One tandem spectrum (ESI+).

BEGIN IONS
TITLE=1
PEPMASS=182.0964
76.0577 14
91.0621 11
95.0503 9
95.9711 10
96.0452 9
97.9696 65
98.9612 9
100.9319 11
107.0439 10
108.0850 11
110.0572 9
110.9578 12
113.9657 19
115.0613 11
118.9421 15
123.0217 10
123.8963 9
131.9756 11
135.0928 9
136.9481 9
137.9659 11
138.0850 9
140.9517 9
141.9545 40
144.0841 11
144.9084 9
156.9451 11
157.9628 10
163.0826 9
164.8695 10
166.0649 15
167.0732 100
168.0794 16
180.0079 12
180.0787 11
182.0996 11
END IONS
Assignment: Neutral losses: C3H9N to 123.0217. Ion formula probably C13H12N+. Some main peaks are unassigned, so the spectrum may be mixed. Retention 2.0 min.

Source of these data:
Species: Homo sapiens
Mass spectrometer: maXis
Study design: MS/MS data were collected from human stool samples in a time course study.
Material: stool
Method: maXis instrument, MS/MS
Title: Human Stool Study from Human Stool
Tags: Human, Time Course, Stool
